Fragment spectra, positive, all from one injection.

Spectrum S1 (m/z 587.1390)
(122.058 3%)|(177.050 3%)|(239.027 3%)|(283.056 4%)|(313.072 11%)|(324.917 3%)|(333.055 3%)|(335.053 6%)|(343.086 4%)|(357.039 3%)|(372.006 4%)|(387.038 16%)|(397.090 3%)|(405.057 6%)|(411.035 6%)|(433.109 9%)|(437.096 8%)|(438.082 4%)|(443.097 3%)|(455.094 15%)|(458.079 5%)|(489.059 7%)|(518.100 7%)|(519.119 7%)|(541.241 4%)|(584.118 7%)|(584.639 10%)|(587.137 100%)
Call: Ion formula probably C26H28NaO14+. A better scan would help confirm this. Observed at 136 s.
Fragment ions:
  177.050 C8H10NaO3+
  283.056 C14H12NaO5+
  333.055 C14H14NaO8+
  357.039 C12H14NaO11+
  405.057 C20H14NaO8+
  455.094 C21H20NaO10+
  489.059 C20H18NaO13+ (C6H10O lost)
  587.137 C26H28NaO14+ precursor

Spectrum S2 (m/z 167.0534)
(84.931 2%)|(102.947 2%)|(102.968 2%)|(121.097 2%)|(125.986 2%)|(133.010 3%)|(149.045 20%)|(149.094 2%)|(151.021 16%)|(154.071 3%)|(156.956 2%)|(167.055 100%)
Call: Ion formula probably C5H11O6+. A better scan would help confirm this. Observed at 144 s.

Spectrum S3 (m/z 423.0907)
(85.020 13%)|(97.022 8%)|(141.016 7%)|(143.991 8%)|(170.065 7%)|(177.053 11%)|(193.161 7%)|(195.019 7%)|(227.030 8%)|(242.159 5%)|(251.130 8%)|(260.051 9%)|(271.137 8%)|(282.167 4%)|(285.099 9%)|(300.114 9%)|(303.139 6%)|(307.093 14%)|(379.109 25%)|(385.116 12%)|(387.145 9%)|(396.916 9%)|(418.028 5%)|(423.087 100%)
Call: Ion formula probably C17H20NaO11+. A better scan would help confirm this. Observed at 150 s.

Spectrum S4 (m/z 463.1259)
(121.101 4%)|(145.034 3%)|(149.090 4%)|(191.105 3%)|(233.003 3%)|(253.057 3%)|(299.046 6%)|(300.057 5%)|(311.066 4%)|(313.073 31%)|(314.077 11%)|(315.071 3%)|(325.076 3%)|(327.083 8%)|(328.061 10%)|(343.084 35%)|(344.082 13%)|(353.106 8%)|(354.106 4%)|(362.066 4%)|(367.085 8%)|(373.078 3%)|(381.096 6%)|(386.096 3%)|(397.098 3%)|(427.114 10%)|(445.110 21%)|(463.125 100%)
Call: Ion formula probably C22H23O11+. Observed at 148 s.

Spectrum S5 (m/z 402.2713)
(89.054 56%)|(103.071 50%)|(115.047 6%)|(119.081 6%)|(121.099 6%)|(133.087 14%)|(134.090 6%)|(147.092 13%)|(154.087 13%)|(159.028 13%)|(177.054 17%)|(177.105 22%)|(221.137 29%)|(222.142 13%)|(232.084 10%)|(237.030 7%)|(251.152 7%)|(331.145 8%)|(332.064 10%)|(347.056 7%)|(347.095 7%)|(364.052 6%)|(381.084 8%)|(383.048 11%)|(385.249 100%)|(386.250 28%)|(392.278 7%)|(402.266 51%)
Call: The ion is C17H40NO9+. A better scan would help confirm this. Observed at 134 s.

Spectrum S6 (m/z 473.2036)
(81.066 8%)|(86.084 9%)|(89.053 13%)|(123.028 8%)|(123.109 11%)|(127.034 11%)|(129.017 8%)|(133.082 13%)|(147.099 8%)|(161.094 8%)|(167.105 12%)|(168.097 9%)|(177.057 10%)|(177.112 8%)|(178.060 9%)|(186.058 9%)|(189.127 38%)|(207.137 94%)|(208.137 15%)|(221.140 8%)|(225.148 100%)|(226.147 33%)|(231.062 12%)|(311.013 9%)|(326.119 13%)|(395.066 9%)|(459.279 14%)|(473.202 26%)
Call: Ion formula probably C22H33O11+. A better scan would help confirm this. Observed at 131 s.
Fragment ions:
  123.028 C3H7O5+
  129.017 C5H5O4+
  161.094 C11H13O+
  167.105 C10H15O2+
  177.112 C8H17O4+
  189.127 C13H17O+
  207.137 C13H19O2+
  225.148 C13H21O3+
  231.062 C13H11O4+
  473.202 C22H33O11+ precursor

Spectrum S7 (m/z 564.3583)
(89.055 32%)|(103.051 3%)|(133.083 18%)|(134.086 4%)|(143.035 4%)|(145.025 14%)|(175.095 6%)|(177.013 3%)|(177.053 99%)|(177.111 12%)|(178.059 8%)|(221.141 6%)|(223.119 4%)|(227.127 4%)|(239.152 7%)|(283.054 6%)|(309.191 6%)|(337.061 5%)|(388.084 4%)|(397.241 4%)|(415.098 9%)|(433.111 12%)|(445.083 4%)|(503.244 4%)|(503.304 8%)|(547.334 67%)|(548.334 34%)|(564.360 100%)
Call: [M+NH4]+ of C24H50O13; best candidate, uncertain: dodecaethylene glycol, OCCOCCOCCOCCOCCOCCOCCOCCOCCOCCOCCOCCO. Observed at 144 s.
Chance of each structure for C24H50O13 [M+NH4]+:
  dodecaethylene glycol, OCCOCCOCCOCCOCCOCCOCCOCCOCCOCCOCCOCCO: 0.69
  other: 0.31
Fragment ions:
  175.095 C8H15O4+
  177.053 C10H9O3+
  177.111 C8H17O4+
  309.191 C14H29O7+
  503.304 C22H47O12+ (C2H7NO lost)
  547.334 C24H51O13+ (NH3 lost)
  564.360 C24H54NO13+ precursor

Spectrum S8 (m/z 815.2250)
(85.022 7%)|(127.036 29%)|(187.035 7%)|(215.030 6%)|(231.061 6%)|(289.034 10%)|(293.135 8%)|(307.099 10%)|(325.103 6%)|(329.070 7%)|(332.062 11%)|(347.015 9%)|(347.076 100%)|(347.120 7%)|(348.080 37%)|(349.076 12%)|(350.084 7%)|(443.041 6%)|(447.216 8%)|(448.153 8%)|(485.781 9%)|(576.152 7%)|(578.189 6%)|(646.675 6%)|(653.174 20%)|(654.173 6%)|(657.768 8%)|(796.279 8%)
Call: Ion formula probably C35H43O22+. Observed at 150 s.
Chance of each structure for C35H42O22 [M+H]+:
  COc1cc(-c2oc3c(OC)c(O)cc(O)c3c(=O)c2OC2OC(COC(=O)CC(C)(O)CC(=O)OC3OC(CO)C(O)C(O)C3O)C(O)C(O)C2O)ccc1O: 0.14
  other: 0.86
Fragment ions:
  289.034 C14H9O7+
  293.135 C16H21O5+
  307.099 C12H19O9+
  329.070 C10H17O12+
  347.076 C17H15O8+
  347.120 C11H23O12+
  349.076 C13H17O11+
  447.216 C28H31O5+

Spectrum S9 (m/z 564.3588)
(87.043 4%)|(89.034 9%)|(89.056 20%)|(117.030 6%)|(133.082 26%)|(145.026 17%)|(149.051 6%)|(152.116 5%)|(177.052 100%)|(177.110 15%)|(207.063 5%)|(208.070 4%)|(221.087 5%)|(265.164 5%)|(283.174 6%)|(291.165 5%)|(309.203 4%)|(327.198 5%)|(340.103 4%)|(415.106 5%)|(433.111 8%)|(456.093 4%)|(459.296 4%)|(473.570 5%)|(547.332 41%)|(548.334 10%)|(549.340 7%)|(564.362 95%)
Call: [M+NH4]+ of C24H50O13; best candidate, uncertain: dodecaethylene glycol, OCCOCCOCCOCCOCCOCCOCCOCCOCCOCCOCCOCCO. Observed at 145 s.
Chance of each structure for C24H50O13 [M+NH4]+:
  dodecaethylene glycol, OCCOCCOCCOCCOCCOCCOCCOCCOCCOCCOCCOCCO: 0.68
  other: 0.32
Fragment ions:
  177.052 C10H9O3+
  207.063 C11H11O4+
  265.164 C12H25O6+
  283.174 C12H27O7+
  309.203 C18H29O4+
  327.198 C14H31O8+
  547.332 C24H51O13+ (NH3 lost)
  564.362 C24H54NO13+ precursor

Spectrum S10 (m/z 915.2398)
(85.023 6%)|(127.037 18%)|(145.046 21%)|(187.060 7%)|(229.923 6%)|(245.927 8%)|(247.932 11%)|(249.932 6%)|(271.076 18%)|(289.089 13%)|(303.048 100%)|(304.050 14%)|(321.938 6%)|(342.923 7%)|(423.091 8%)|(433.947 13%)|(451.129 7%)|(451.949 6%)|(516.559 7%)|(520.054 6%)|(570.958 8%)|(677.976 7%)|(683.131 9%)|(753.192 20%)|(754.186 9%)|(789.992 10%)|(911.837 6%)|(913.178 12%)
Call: Ion formula probably C39H47O25+. Observed at 147 s.
Fragment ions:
  127.037 C6H7O3+
  187.060 C8H11O5+
  271.076 C19H11O2+
  289.089 C12H17O8+
  303.048 C15H11O7+
  342.923 C3H3O19+
  423.091 C19H19O11+
  683.131 C25H31O22+

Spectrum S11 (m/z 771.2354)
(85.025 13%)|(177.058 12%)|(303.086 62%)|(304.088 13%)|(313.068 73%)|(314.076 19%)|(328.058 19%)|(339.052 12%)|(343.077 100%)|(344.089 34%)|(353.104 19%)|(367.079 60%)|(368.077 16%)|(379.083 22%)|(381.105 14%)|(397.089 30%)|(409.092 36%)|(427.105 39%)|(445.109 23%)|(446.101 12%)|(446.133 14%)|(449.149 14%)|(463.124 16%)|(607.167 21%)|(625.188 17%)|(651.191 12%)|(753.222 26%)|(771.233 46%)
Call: Ion C34H43O20+, likely [M+H]+ of C34H42O20; structure open. A better scan would help confirm this. Observed at 132 s.
Fragment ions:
  303.086 C16H15O6+
  313.068 C17H13O6+
  339.052 C11H15O12+
  367.079 C20H15O7+
  397.089 C21H17O8+
  409.092 C22H17O8+
  445.109 C22H21O10+
  449.149 C15H29O15+
  625.188 C32H33O13+
  651.191 C30H35O16+
  753.222 C34H41O19+ (H2O lost)
  771.233 C34H43O20+ precursor

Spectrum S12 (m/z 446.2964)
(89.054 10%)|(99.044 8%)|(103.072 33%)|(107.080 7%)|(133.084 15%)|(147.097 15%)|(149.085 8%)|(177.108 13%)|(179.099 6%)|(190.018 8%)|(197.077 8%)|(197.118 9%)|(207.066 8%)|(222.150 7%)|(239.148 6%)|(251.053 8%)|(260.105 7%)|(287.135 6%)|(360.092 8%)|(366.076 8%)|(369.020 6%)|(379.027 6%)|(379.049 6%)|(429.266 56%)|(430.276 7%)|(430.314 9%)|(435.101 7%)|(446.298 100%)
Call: [M+NH4]+ of C19H40O10; best candidate, uncertain: nonaethylene glycol monomethyl ether, COCCOCCOCCOCCOCCOCCOCCOCCOCCO. Observed at 144 s.

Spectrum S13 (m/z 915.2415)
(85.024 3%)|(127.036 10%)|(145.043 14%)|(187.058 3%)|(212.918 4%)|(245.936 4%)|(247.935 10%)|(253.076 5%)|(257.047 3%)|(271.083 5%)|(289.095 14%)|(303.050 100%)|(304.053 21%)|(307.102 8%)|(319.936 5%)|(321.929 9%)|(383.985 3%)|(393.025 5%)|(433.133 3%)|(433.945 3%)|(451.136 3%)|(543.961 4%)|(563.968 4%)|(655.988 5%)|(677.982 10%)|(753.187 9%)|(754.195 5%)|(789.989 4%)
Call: Ion formula probably C39H47O25+. Observed at 146 s.
Fragment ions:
  271.083 C12H15O7+
  303.050 C15H11O7+
  307.102 C12H19O9+
  753.187 C33H37O20+

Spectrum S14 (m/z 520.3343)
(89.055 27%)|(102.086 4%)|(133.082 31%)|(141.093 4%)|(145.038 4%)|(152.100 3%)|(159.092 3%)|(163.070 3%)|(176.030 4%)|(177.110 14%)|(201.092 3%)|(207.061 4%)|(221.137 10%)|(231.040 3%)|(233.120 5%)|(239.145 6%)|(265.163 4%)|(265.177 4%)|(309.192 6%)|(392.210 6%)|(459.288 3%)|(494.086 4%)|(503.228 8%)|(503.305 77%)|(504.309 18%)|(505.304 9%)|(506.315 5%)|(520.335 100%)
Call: Ion formula probably C22H50NO12+. A better scan would help confirm this. Observed at 136 s.

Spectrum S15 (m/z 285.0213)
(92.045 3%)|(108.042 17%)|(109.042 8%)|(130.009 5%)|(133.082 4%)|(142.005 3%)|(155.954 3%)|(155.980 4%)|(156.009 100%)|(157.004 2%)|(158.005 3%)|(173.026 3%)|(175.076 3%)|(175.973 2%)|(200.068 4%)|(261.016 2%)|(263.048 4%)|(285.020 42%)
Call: [M+H]+ of C10H9ClN4O2S, probably Sulfachloropyridazine, Nc1ccc(S(=O)(=O)Nc2ccc(Cl)nn2)cc1. Observed at 136 s.
Chance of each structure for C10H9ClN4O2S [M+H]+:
  Sulfachloropyridazine, Nc1ccc(S(=O)(=O)Nc2ccc(Cl)nn2)cc1: 0.80
  Sulfaclozine, Nc1ccc(S(=O)(=O)Nc2cncc(Cl)n2)cc1: 0.11
  other: 0.09

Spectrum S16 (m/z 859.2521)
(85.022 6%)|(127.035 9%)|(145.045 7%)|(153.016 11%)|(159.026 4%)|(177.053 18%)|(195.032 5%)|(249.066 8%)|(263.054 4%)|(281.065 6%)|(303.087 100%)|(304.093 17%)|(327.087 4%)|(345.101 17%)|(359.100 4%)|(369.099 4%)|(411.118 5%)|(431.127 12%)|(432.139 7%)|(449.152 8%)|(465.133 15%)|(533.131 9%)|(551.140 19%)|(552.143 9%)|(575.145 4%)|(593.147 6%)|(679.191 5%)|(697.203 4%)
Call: Ion C37H47O23+, likely [M+H]+ of C37H46O23; structure open. Observed at 147 s.
Fragment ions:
  177.053 C10H9O3+
  281.065 C13H13O7+
  303.087 C16H15O6+
  345.101 C11H21O12+
  431.127 C29H19O4+
  593.147 C27H29O15+
  679.191 C24H39O22+

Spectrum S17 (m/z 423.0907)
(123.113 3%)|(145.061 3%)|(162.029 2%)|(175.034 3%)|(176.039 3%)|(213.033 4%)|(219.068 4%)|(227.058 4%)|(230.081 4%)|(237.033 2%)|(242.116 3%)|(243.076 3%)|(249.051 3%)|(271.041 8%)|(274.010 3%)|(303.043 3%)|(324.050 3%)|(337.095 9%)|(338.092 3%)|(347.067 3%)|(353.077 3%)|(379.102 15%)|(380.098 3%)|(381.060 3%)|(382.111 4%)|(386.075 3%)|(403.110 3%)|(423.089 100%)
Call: Ion formula probably C17H20NaO11+. A better scan would help confirm this. Observed at 149 s.

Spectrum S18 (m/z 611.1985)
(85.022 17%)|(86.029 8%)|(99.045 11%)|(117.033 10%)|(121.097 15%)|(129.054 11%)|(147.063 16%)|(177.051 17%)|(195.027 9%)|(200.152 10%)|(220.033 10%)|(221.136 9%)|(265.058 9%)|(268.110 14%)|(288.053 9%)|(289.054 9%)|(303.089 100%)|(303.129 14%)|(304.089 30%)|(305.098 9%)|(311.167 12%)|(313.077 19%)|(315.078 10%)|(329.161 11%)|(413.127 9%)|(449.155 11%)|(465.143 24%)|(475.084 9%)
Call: Ion formula probably C28H35O15+. Observed at 133 s.
Fragment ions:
  117.033 C8H5O+
  129.054 C6H9O3+
  195.027 C9H7O5+
  221.136 C10H21O5+
  289.054 C11H13O9+
  303.089 C9H19O11+
  303.129 C10H23O10+
  311.167 C13H27O8+
  313.077 C10H17O11+
  329.161 C16H25O7+
  413.127 C15H25O13+
  449.155 C26H25O7+

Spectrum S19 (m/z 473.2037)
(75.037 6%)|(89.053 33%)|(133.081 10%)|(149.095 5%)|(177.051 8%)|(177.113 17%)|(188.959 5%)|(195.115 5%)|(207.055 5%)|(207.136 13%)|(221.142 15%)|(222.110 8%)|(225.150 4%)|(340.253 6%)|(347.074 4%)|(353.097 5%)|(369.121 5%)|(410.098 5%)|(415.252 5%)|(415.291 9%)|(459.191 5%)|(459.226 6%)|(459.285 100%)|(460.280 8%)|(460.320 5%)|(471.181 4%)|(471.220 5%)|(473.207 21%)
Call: Ion formula probably C22H33O11+. A better scan would help confirm this. Much of the strong signal is not assigned to this ion. Observed at 128 s.

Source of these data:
Source: Citrus sinensis
Mass spectrometer: maXis 4G
Extract: ethanol (100%)
Material: leaf
Data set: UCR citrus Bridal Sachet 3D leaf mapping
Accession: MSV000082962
